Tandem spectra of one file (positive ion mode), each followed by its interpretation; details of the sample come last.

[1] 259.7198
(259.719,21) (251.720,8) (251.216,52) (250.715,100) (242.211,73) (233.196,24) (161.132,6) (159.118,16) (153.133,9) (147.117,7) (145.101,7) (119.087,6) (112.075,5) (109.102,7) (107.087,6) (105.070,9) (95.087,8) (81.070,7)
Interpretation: Formula: undetermined. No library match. Retention time: 3.0 min.

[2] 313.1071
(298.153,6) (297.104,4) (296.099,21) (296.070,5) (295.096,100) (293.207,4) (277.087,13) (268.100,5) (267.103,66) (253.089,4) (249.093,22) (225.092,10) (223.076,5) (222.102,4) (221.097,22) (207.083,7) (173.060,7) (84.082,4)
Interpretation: Likely formula C18H16O5 ([M+H]+, ion C18H17O5+). Retention time: 3.1 min.
Peaks:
  173.060 C11H9O2+
  221.097 C16H13O+ loss of C2H4O4
  223.076 C15H11O2+ loss of C3H6O3
  225.092 C15H13O2+ loss of C3H4O3
  249.093 C17H13O2+ loss of CH2O2 + H2O
  267.103 C17H15O3+ loss of CH2O2
  277.087 C18H13O3+ loss of 2 H2O
  295.096 C18H15O4+ loss of H2O

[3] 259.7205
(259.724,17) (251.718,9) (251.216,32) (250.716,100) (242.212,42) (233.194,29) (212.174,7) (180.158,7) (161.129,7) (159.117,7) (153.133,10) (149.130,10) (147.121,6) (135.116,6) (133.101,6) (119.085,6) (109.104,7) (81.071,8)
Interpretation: Formula: undetermined. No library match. Retention time: 3.0 min.

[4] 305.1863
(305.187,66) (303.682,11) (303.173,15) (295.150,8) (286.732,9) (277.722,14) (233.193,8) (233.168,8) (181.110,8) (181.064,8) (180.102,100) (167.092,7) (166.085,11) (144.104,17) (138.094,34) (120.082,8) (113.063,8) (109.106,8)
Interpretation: Ion formula probably C17H25N2O3+. Retention time: 3.1 min.
Peaks:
  120.082 C8H10N+
  166.085 C9H12NO2+
  180.102 C10H14NO2+
  305.187 C17H25N2O3+ (precursor)

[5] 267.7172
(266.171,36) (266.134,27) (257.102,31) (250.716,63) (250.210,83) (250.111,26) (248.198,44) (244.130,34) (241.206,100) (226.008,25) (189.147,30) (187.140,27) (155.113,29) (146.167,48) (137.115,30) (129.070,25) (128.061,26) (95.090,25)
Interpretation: Formula: undetermined. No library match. Retention time: 3.2 min.

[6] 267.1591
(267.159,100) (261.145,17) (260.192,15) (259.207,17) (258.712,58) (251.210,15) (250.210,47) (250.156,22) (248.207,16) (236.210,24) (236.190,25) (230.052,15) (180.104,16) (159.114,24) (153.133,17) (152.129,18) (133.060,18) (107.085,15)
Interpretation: Ion formula probably C15H23O4+. Some main peaks are unassigned, so the spectrum may be mixed. Retention time: 3.1 min.

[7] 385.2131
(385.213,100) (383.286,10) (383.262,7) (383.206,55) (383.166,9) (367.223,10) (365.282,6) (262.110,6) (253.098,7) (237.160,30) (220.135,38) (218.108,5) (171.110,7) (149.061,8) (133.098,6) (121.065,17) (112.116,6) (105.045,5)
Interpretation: Ion formula probably C22H29N2O4+. Retention time: 3.3 min.

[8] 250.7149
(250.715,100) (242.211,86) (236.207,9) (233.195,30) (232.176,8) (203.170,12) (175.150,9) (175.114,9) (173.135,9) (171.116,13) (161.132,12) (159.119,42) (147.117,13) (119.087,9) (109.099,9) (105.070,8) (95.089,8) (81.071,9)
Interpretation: Formula: undetermined. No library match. Retention time: 3.0 min.

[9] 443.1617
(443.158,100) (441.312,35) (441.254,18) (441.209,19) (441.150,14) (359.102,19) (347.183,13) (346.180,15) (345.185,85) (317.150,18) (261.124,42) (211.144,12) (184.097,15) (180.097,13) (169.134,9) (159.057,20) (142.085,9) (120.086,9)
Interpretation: Likely formula C16H31N2O8PS ([M+H]+, ion C16H32N2O8PS+). Class: Carboxylic acids and derivatives. This scan alone may not settle the call. Retention time: 2.9 min.
Candidates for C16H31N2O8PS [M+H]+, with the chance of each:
  CCCCC(=O)SCCNC(=O)CCNC(=O)C(O)C(C)(C)COP(=O)(O)O (in silico) (0.09)
  CC(C)CC(=O)SCCNC(=O)CCNC(=O)C(O)C(C)(C)COP(=O)(O)O (in silico) (0.04)
  something else (0.87)
Peaks:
  169.134 C9H17N2O+
  184.097 C9H14NO3+
  211.144 C11H19N2O2+
  345.185 C16H29N2O4S+ loss of H3PO4
  346.180 C16H29NO5P+ loss of H3NO3S
  359.102 C11H24N2O7PS+ loss of C5H8O
  443.158 C16H32N2O8PS+ (precursor)

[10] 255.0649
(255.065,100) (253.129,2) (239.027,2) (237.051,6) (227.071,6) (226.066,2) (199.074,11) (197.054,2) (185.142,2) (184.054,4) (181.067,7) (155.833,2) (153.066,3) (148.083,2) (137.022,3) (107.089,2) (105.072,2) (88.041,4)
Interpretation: Neutral losses: CO to 227.071. Tentative formulas, best first: C9H12N4O3P+ (41% of fragment height). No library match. Retention time: 3.3 min.

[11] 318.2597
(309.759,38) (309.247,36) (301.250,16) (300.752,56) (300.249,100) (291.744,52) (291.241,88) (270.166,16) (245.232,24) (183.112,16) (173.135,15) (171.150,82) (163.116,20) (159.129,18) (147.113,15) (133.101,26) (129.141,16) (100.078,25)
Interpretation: Neutral losses: H2O to 300.249. Formula: undetermined. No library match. Retention time: 3.1 min.

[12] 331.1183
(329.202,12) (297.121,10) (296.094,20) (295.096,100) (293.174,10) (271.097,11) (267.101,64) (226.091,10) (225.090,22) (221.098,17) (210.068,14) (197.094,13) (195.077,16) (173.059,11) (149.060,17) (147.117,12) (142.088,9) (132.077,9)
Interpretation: Likely formula C18H18O6 ([M+H]+, ion C18H19O6+). Retention time: 3.1 min.
Peaks:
  147.117 C11H15+
  149.060 C9H9O2+
  173.059 C11H9O2+
  221.098 C16H13O+
  225.090 C15H13O2+
  267.101 C17H15O3+ loss of CH2O2 + H2O
  271.097 C16H15O4+ loss of C2H4O2
  295.096 C18H15O4+ loss of 2 H2O

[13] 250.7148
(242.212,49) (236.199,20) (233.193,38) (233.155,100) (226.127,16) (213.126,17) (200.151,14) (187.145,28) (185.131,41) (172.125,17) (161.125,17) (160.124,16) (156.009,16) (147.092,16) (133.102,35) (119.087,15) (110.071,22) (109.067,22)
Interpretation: Formula: undetermined. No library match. Retention time: 2.9 min.

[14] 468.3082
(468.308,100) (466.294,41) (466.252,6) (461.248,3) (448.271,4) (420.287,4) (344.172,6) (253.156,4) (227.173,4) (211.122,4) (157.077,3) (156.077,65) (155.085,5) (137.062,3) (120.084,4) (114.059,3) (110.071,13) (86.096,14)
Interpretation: Ion formula probably C24H42N3O6+. This scan alone may not settle the call. Retention time: 3.4 min.
Peaks:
  86.096 C5H12N+
  110.071 C5H8N3+
  155.085 C12H11+
  156.077 C6H10N3O2+
  157.077 C10H9N2+
  211.122 C14H15N2+
  253.156 C13H21N2O3+
  420.287 C23H38N3O4+ loss of CH4O2
  468.308 C24H42N3O6+ (precursor)

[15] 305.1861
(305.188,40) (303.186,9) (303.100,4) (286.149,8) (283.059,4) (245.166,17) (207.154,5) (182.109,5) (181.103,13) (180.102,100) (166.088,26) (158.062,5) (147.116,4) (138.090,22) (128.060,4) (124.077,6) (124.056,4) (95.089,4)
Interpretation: Likely formula C17H24N2O3 ([M+H]+, ion C17H25N2O3+). This scan alone may not settle the call. Retention time: 3.1 min.
Peaks:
  124.077 C7H10NO+
  147.116 C11H15+
  180.102 C10H14NO2+
  245.166 C15H21N2O+ loss of C2H4O2
  305.188 C17H25N2O3+ (precursor)

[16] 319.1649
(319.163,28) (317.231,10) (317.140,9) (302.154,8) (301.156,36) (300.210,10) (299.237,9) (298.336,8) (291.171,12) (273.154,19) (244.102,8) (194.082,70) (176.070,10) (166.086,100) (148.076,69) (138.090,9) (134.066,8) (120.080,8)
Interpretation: Likely formula C17H22N2O4 ([M+H]+, ion C17H23N2O4+). Retention time: 3.2 min.
Peaks:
  120.080 C8H10N+
  148.076 C9H10NO+
  166.086 C9H12NO2+
  176.070 C10H10NO2+
  194.082 C10H12NO3+
  291.171 C16H23N2O3+ loss of CO
  301.156 C17H21N2O3+ loss of H2O
  319.163 C17H23N2O4+ (precursor)

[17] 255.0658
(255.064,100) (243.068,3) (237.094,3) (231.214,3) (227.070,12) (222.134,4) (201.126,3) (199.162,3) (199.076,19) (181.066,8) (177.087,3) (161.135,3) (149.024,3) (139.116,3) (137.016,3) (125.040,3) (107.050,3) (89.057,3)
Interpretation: Ion formula probably C15H11O4+. Retention time: 3.3 min.

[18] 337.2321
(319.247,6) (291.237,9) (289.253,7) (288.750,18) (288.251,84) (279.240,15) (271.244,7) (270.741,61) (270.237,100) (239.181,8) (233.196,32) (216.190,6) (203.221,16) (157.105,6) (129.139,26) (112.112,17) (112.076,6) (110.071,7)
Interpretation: Small ions: 129.139 C7H17N2+, 112.112 C7H14N+. Formula: undetermined. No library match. Retention time: 3.3 min.

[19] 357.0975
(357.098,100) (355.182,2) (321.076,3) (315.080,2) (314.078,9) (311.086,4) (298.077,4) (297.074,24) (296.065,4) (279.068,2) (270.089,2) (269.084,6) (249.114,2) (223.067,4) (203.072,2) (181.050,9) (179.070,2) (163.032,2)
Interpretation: Ion formula probably C19H17O7+. Retention time: 3.0 min.
Peaks:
  179.070 C10H11O3+
  181.050 C9H9O4+
  203.072 C12H11O3+
  297.074 C17H13O5+ loss of C2H4O2
  321.076 C19H13O5+ loss of 2 H2O
  357.098 C19H17O7+ (precursor)

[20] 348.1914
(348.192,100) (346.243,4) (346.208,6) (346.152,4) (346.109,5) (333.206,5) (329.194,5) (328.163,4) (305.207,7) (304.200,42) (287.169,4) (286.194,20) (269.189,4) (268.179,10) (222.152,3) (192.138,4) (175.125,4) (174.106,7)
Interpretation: Likely formula C18H25N3O4 ([M+H]+, ion C18H26N3O4+). This scan alone may not settle the call. Retention time: 2.9 min.
Peaks:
  192.138 C12H18NO+
  268.179 C17H22N3+ loss of CH4O4
  286.194 C17H24N3O+ loss of CH2O3
  304.200 C17H26N3O2+ loss of CO2
  348.192 C18H26N3O4+ (precursor)

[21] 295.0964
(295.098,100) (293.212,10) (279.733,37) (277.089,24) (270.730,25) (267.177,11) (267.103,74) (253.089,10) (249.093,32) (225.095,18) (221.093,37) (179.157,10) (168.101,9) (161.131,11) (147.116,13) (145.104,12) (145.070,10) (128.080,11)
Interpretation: Ion formula probably C18H15O4+. Retention time: 3.1 min.

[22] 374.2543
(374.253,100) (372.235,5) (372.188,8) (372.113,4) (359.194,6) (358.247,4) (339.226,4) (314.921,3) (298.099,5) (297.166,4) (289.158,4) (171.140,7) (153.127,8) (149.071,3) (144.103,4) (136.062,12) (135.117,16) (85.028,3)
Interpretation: Small ions: 144.103 C7H14NO2+, 135.117 C10H15+, 85.028 C4H5O2+. Formula: undetermined. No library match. Retention time: 3.3 min.

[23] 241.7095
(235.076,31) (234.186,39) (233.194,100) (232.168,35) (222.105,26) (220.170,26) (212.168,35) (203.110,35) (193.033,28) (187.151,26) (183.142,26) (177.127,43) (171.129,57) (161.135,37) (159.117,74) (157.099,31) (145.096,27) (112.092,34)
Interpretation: Formula: undetermined. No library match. Retention time: 3.1 min.

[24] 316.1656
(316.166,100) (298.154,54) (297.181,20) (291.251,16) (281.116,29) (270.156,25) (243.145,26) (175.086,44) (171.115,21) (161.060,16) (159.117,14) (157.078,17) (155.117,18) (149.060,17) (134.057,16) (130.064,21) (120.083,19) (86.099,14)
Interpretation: Tentatively CC(C)CC1NC(=O)C2CC3(O)c4ccccc4NC3N2C1=O or a related isomer (C17H21N3O3, [M+H]+). Retention time: 3.0 min.

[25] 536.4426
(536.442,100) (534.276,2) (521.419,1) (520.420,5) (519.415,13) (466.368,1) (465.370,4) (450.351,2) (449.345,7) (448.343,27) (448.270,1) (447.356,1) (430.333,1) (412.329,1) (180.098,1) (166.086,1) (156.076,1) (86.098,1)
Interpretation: Likely formula C31H57N3O4 ([M+H]+, ion C31H58N3O4+). Class: Steroids and steroid derivatives. Retention time: 3.0 min.
Candidates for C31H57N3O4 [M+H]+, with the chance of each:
  CC(CCC(=O)NCCCNCCCCN)C1CCC2C3C(O)C(O)C4CC(O)CCC4(C)C3CCC12C (in silico) (0.13)
  Spermidine-CA, CC(CCC(=O)NCCCNCCCCN)C1CCC2C3C(O)CC4CC(O)CCC4(C)C3CC(O)C12C (in silico) (0.03)
  something else (0.84)
Peaks:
  156.076 C6H10N3O2+
  448.343 C27H46NO4+ loss of C4H12N2
  465.370 C27H49N2O4+ loss of C4H9N
  519.415 C31H55N2O4+ loss of NH3
  536.442 C31H58N3O4+ (precursor)

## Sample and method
Source: Mus musculus
Instrument: maXis
Material: cecum
Treatment: Streptococcus with PIC
Dataset: CalTech murine model autism study
